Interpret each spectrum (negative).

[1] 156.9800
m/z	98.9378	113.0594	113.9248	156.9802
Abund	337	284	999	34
Reads as inorganic or metal-containing ion. Confidence 0.80. The spectrum may be mixed. RT = 1417 s Energy setting: 21.5.

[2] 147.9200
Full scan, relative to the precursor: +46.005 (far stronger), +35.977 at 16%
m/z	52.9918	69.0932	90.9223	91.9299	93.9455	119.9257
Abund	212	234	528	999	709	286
Reads as inorganic or metal-containing ion. Confidence 0.80. RT = 1417 s Energy setting: 21.5.

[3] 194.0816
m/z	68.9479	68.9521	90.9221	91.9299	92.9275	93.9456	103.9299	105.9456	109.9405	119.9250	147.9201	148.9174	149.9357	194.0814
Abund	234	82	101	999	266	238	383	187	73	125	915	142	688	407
Reads as inorganic or metal-containing ion. Confidence 0.80. The spectrum may be mixed. RT = 1418 s Energy setting: 21.5.

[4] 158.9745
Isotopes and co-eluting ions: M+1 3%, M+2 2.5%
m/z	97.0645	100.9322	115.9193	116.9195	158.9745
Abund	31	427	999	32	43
Reads as inorganic or metal-containing ion. Confidence 0.80. RT = 1418 s Energy setting: 21.5.

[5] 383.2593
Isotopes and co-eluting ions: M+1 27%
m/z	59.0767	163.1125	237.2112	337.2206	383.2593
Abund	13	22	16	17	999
Ion C25H35O3-, likely [M-H]- of C25H36O3; structure open. RT = 1419 s Energy setting: 21.5.

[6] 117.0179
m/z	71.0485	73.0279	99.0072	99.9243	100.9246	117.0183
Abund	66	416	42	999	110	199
Reads as inorganic or metal-containing ion. Confidence 0.80. The spectrum may be mixed. RT = 1419 s Energy setting: 21.5.

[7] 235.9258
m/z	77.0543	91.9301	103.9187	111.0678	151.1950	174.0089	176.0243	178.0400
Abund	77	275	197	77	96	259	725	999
Reads as inorganic or metal-containing ion. A better scan would help confirm this. Confidence 0.78. The spectrum may be mixed. RT = 1419 s Energy setting: 21.5.

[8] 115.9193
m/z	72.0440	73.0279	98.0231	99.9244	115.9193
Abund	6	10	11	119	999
Reads as inorganic or metal-containing ion. Confidence 0.80. RT = 1420 s Energy setting: 21.5.

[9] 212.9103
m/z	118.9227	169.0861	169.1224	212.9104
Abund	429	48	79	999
Reads as inorganic or metal-containing ion. A better scan would help confirm this. Confidence 0.78. RT = 1420 s Energy setting: 21.5.

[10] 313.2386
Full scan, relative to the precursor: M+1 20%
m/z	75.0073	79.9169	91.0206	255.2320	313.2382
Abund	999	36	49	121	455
Ion C18H33O4-, likely [M-H]- of C18H34O4; structure open. Much of the strong signal is not assigned to this ion. RT = 1420 s Energy setting: 21.5.

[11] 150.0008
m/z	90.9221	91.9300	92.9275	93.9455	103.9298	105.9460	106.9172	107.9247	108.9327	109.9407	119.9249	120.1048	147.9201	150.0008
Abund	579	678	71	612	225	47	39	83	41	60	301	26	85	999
Reads as inorganic or metal-containing ion. Confidence 0.80. The spectrum may be mixed. RT = 1420 s Energy setting: 21.5.

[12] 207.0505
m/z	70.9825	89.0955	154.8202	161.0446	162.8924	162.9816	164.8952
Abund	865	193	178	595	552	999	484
Reads as inorganic or metal-containing ion. Confidence 0.80. The spectrum may be mixed. RT = 1420 s Energy setting: 21.5.

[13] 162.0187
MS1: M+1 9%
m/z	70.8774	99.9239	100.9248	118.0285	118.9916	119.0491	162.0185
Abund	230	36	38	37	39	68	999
Reads as inorganic or metal-containing ion. A better scan would help confirm this. Confidence 0.78. RT = 1421 s Energy setting: 21.5.

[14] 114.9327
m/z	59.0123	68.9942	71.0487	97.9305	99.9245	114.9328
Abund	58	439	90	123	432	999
Reads as inorganic or metal-containing ion. A better scan would help confirm this. Confidence 0.78. The spectrum may be mixed. RT = 1421 s Energy setting: 21.5.

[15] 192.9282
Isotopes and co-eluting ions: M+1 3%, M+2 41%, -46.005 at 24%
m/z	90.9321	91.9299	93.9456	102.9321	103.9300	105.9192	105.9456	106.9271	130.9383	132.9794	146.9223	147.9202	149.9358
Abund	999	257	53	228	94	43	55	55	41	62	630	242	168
Reads as inorganic or metal-containing ion. Confidence 0.80. RT = 1421 s Energy setting: 21.5.

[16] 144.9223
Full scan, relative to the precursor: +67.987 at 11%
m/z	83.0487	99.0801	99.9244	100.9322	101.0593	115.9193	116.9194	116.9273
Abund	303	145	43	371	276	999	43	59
Reads as inorganic or metal-containing ion. Confidence 0.80. RT = 1421 s Energy setting: 21.5.

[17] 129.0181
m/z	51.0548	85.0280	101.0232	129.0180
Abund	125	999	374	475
Reads as inorganic or metal-containing ion. A better scan would help confirm this. Confidence 0.78. The spectrum may be mixed. RT = 1421 s Energy setting: 21.5.

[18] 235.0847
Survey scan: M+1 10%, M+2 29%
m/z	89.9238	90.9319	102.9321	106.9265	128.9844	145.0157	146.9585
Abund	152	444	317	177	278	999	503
Reads as inorganic or metal-containing ion. A better scan would help confirm this. Confidence 0.78. RT = 1422 s Energy setting: 21.5.

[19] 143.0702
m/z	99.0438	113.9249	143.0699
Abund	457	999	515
Reads as inorganic or metal-containing ion. A better scan would help confirm this. Confidence 0.78. The spectrum may be mixed. RT = 1422 s Energy setting: 21.5.

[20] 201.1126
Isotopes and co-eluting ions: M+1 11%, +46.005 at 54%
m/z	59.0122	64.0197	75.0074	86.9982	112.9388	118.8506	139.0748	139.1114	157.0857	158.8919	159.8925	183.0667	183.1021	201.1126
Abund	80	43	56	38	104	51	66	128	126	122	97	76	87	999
Ion C10H17O4-, likely [M-H]- of C10H18O4; structure open. RT = 1422 s Energy setting: 21.5.

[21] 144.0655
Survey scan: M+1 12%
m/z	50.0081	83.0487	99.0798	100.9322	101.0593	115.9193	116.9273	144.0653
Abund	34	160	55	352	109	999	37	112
Reads as inorganic or metal-containing ion. Confidence 0.80. RT = 1422 s Energy setting: 21.5.

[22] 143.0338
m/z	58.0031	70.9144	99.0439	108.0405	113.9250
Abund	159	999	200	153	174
Reads as inorganic or metal-containing ion. A better scan would help confirm this. Confidence 0.78. The spectrum may be mixed. RT = 1422 s Energy setting: 21.5.

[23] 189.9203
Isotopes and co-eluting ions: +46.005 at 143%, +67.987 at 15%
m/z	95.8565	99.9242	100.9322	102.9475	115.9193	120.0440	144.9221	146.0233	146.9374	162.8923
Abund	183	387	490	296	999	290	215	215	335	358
Reads as inorganic or metal-containing ion. Confidence 0.80. RT = 1423 s Energy setting: 21.5.

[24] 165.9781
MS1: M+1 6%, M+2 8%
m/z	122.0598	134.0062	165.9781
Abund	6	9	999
Reads as inorganic or metal-containing ion. A better scan would help confirm this. Confidence 0.78. RT = 1423 s Energy setting: 21.5.

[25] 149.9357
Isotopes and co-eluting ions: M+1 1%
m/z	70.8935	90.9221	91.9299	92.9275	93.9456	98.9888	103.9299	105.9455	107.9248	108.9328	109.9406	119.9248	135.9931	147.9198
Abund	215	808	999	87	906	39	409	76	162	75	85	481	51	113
Reads as inorganic or metal-containing ion. Confidence 0.80. RT = 1423 s Energy setting: 21.5.

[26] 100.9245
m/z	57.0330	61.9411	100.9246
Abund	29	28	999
Reads as inorganic or metal-containing ion. A better scan would help confirm this. Confidence 0.78. The spectrum may be mixed. RT = 1424 s Energy setting: 21.5.

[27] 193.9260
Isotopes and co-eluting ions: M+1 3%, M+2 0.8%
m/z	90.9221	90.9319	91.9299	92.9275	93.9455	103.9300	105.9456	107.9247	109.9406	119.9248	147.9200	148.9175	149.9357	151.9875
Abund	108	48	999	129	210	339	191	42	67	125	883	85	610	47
Reads as inorganic or metal-containing ion. Confidence 0.80. RT = 1424 s Energy setting: 21.5.

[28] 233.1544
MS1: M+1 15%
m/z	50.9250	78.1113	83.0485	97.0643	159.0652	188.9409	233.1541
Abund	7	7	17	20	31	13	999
Reads as inorganic or metal-containing ion. A better scan would help confirm this. Confidence 0.78. RT = 1425 s Energy setting: 21.5.

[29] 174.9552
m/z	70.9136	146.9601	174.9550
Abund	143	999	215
Reads as inorganic or metal-containing ion. Confidence 0.80. RT = 1425 s Energy setting: 21.5.

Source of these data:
Source: Solanum lycopersicum
MS platform: Thermo Q Exactive Plus Orbitrap
Preparation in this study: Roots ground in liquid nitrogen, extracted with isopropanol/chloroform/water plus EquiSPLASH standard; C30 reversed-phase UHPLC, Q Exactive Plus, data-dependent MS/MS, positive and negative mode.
Treatment: control (no waterlogging)
Strain: Moneymaker
Extract: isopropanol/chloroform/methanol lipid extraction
Material: roots
Method: C30 reversed phase, negative mode
Title: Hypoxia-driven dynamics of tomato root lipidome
